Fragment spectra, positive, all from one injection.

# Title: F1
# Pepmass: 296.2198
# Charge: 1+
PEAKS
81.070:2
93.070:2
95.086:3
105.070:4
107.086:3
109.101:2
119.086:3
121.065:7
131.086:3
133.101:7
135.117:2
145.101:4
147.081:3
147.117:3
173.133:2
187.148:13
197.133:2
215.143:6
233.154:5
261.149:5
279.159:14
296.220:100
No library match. No confident formula. Small ions: 95.086 C7H11+, 93.070 C7H9+, 81.070 C6H9+. RT 552 s.

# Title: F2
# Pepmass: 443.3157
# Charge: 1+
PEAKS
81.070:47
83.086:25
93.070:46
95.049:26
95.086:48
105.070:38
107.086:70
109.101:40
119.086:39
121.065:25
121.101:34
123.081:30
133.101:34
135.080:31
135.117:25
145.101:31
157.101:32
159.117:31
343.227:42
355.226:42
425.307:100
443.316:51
Ion formula C28H43O4+; adduct and structure open. Estimated probability 1.00. RT 553 s.
Peaks: 443.316 precursor; 355.226 C23H31O3+; 343.227 C22H31O3+; 159.117 C12H15+; 157.101 C12H13+; 135.117 C10H15+; 135.080 C9H11O+; 123.081 C8H11O+; 121.101 C9H13+; 121.065 C8H9O+; 119.086 C9H11+; 109.101 C8H13+; 107.086 C8H11+; 105.070 C8H9+; 95.086 C7H11+; 95.049 C6H7O+; 93.070 C7H9+; 83.086 C6H11+; 81.070 C6H9+

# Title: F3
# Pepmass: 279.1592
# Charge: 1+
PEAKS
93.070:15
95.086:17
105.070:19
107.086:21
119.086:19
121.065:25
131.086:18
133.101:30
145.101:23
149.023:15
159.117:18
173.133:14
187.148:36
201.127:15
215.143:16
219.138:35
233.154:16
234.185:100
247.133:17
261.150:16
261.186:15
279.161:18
Ion C16H23O4+, likely [M+H]+ of C16H22O4; structure open. Estimated probability 0.96. RT 553 s.
Peaks: 279.161 precursor; 261.150 C16H21O3+; 247.133 C15H19O3+; 233.154 C15H21O2+; 219.138 C14H19O2+; 215.143 C15H19O+; 201.127 C14H17O+; 187.148 C14H19+; 173.133 C13H17+; 159.117 C12H15+; 149.023 C8H5O3+; 131.086 C10H11+; 121.065 C8H9O+; 119.086 C9H11+; 107.086 C8H11+; 105.070 C8H9+; 95.086 C7H11+; 93.070 C7H9+

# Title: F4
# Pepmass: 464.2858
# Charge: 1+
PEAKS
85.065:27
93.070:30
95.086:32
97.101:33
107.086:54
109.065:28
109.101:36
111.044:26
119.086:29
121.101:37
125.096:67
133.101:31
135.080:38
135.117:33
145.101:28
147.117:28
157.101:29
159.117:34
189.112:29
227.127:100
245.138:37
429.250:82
Best ion formula, uncertain: C22H42NO9+. RT 554 s.
Peaks: 429.250 C22H37O8+; 245.138 C12H21O5+; 227.127 C12H19O4+; 189.112 C9H17O4+; 159.117 C12H15+; 157.101 C12H13+; 147.117 C11H15+; 135.117 C10H15+; 135.080 C9H11O+; 125.096 C8H13O+; 121.101 C9H13+; 119.086 C9H11+; 111.044 C6H7O2+; 109.101 C8H13+; 109.065 C7H9O+; 107.086 C8H11+; 97.101 C7H13+; 95.086 C7H11+; 93.070 C7H9+; 85.065 C5H9O+

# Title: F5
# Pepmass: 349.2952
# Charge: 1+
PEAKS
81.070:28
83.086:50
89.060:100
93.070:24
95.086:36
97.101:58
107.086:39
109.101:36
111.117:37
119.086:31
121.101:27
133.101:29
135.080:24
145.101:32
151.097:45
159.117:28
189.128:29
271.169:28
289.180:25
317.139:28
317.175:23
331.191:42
Best ion formula, uncertain: C19H41O5+. Estimated probability 0.56. RT 554 s.
Peaks: 159.117 C12H15+; 151.097 C6H15O4+; 135.080 C9H11O+; 121.101 C9H13+; 119.086 C9H11+; 111.117 C8H15+; 109.101 C8H13+; 107.086 C8H11+; 97.101 C7H13+; 95.086 C7H11+; 93.070 C7H9+; 83.086 C6H11+; 81.070 C6H9+

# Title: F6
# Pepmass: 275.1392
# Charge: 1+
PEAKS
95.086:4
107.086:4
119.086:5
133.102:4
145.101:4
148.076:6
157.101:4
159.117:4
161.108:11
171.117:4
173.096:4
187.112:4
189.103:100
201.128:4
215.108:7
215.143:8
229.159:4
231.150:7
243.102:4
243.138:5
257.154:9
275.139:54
Best ion formula, uncertain: C15H19N2O3+. This spectrum alone may not be enough to confirm it. Estimated probability 0.59. RT 557 s.
Peaks: 275.139 precursor; 231.150 C14H19N2O+; 215.108 C14H15O2+; 201.128 C14H17O+; 189.103 C11H13N2O+; 187.112 C13H15O+; 173.096 C12H13O+; 161.108 C10H13N2+; 148.076 C9H10NO+; 119.086 C9H11+

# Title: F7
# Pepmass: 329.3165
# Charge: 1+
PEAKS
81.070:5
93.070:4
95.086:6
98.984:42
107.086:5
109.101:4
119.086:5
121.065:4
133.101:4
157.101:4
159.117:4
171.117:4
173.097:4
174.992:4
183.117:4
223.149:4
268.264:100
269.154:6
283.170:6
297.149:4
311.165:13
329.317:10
[M+H]+ of C19H40N2O2; a weak lead is N,N-dimethyl-3-(tetradecanoylamino)propan-1-amine oxide, CCCCCCCCCCCCCC(=O)NCCC[N+](C)(C)[O-] or something close to it. Likely class: Fatty Acyls. Estimated probability 0.67. RT 558 s.
Ranked candidates for C19H40N2O2 [M+H]+: N,N-dimethyl-3-(tetradecanoylamino)propan-1-amine oxide, CCCCCCCCCCCCCC(=O)NCCC[N+](C)(C)[O-] (0.67); something else (0.33)
Peaks: 329.317 precursor; 268.264 C17H34NO+; 159.117 C12H15+; 119.086 C9H11+; 109.101 C8H13+; 107.086 C8H11+; 95.086 C7H11+; 81.070 C6H9+

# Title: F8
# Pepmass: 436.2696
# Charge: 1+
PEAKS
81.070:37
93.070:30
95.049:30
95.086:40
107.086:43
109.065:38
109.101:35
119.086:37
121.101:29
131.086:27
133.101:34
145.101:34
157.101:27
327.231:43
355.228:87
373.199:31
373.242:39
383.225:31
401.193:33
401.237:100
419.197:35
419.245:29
Ion C24H38NO6+, likely [M+NH4]+ of C24H34O6; structure open. Estimated probability 0.97. RT 560 s.
Ranked candidates for C24H34O6 [M+NH4]+: CC(C)C1=CC23CCC4C(C)(C(=O)O)CCCC4(C)C2CC1C(C(=O)O)C3C(=O)O (0.15); CC(C)C1=CC23CCC4C(C)(C(=O)O)CCCC4(C)C2CC1C(OC=O)C3C(=O)O (0.04); something else (0.81)
Peaks: 355.228 C23H31O3+; 327.231 C22H31O2+; 157.101 C12H13+; 131.086 C10H11+; 121.101 C9H13+; 119.086 C9H11+; 109.101 C8H13+; 109.065 C7H9O+; 107.086 C8H11+; 95.086 C7H11+; 95.049 C6H7O+; 93.070 C7H9+; 81.070 C6H9+

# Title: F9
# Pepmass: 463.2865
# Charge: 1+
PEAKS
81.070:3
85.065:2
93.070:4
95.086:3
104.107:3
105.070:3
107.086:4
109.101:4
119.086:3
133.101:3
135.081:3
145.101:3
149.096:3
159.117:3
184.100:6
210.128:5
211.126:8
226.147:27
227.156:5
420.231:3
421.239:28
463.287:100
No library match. No confident formula. Neutral losses: C3H6 to 421.239. Small ions: 159.117 C12H15+, 149.096 C10H13O+, 135.081 C9H11O+, 119.086 C9H11+, 109.101 C8H13+, 107.086 C8H11+, 105.070 C8H9+, 104.107 C5H14NO+, 95.086 C7H11+, 93.070 C7H9+, 85.065 C5H9O+, 81.070 C6H9+. RT 564 s.

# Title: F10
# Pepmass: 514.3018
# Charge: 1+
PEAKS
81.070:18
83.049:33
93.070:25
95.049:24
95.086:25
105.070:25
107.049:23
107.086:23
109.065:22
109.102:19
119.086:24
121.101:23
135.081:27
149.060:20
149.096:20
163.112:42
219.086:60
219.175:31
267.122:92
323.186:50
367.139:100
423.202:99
Ion C26H44NO9+, likely [M+NH4]+ of C26H40O9; structure open. This scan alone may not settle the call. Estimated probability 0.90. RT 565 s.
Ranked candidates for C26H40O9 [M+NH4]+: CC(C)(C)c1cc(CCC(=O)OCC(CO)(CO)COC(=O)CCC(=O)O)cc(C(C)(C)C)c1O (in silico) (0.14); something else (0.86)
Peaks: 323.186 C18H27O5+; 267.122 C14H19O5+; 219.175 C15H23O+; 219.086 C9H15O6+; 163.112 C11H15O+; 149.096 C10H13O+; 149.060 C9H9O2+; 135.081 C9H11O+; 121.101 C9H13+; 119.086 C9H11+; 109.102 C8H13+; 109.065 C7H9O+; 107.086 C8H11+; 107.049 C7H7O+; 105.070 C8H9+; 95.086 C7H11+; 95.049 C6H7O+; 93.070 C7H9+; 83.049 C5H7O+; 81.070 C6H9+

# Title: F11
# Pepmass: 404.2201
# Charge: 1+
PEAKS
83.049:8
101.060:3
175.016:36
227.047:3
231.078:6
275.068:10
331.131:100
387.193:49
Likely metal adduct ion. Estimated probability 0.57. RT 565 s.

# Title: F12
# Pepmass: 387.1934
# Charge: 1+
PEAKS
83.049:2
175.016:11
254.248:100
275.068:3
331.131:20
Ion C21H27N2O5+, likely [M+H]+ of C21H26N2O5; structure open. Much of the strong signal is not assigned to this ion. RT 566 s.

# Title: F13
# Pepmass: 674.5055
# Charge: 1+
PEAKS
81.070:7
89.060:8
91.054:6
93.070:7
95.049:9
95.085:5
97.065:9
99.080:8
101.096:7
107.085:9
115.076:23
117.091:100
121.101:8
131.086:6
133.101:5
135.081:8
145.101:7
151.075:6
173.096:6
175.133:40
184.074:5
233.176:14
[M+NH4]+ of C33H68O12; best candidate, uncertain: PPG (11), CC(O)COC(C)COC(C)COC(C)COC(C)COC(C)COC(C)COC(C)COC(C)COC(C)COC(C)CO. Likely class: Organooxygen compounds. Estimated probability 0.66. RT 567 s.
Ranked candidates for C33H68O12 [M+NH4]+: PPG (11), CC(O)COC(C)COC(C)COC(C)COC(C)COC(C)COC(C)COC(C)COC(C)COC(C)COC(C)CO (0.66); something else (0.34)
Peaks: 233.176 C12H25O4+; 175.133 C9H19O3+; 173.096 C12H13O+; 151.075 C9H11O2+; 135.081 C9H11O+; 131.086 C10H11+; 121.101 C9H13+; 117.091 C6H13O2+; 115.076 C6H11O2+; 107.085 C8H11+; 101.096 C6H13O+; 99.080 C6H11O+; 97.065 C6H9O+; 95.085 C7H11+; 95.049 C6H7O+; 93.070 C7H9+; 91.054 C7H7+; 89.060 C4H9O2+; 81.070 C6H9+

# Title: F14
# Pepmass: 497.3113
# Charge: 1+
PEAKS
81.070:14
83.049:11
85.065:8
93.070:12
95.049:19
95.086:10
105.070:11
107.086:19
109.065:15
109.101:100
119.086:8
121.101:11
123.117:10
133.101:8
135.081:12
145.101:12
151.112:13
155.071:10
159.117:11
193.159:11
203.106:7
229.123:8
Ion C27H45O8+, likely [M+H]+ of C27H44O8; structure open. Estimated probability 0.84. RT 571 s.
Peaks: 229.123 C15H17O2+; 203.106 C13H15O2+; 193.159 C13H21O+; 159.117 C12H15+; 155.071 C8H11O3+; 151.112 C10H15O+; 135.081 C9H11O+; 123.117 C9H15+; 121.101 C9H13+; 119.086 C9H11+; 109.101 C8H13+; 109.065 C7H9O+; 107.086 C8H11+; 105.070 C8H9+; 95.086 C7H11+; 95.049 C6H7O+; 93.070 C7H9+; 85.065 C5H9O+; 83.049 C5H7O+; 81.070 C6H9+

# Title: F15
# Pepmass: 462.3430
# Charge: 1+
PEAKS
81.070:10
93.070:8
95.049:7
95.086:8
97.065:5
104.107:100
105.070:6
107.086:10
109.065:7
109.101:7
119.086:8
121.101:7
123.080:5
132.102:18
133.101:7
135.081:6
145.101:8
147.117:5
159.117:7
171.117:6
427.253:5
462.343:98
[M+H]+ of C24H47NO7; a weak lead is LDGCC 14:0, CCCCCCCCCCCCCC(=O)OCC(O)COC(OCC[N+](C)(C)C)C(=O)[O-] or something close to it. Estimated probability 0.63. RT 573 s.
Ranked candidates for C24H47NO7 [M+H]+: LDGCC 14:0, CCCCCCCCCCCCCC(=O)OCC(O)COC(OCC[N+](C)(C)C)C(=O)[O-] (0.42); something else (0.58)
Peaks: 462.343 precursor; 171.117 C13H15+; 159.117 C12H15+; 147.117 C11H15+; 135.081 C9H11O+; 132.102 C6H14NO2+; 123.080 C8H11O+; 121.101 C9H13+; 119.086 C9H11+; 109.101 C8H13+; 109.065 C7H9O+; 107.086 C8H11+; 105.070 C8H9+; 104.107 C5H14NO+; 97.065 C6H9O+; 95.086 C7H11+; 95.049 C6H7O+; 93.070 C7H9+; 81.070 C6H9+

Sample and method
Source given for the study: Ocean Environmental Samples
Acquired on: Q Exactive
Method: Q Exactive
Dataset: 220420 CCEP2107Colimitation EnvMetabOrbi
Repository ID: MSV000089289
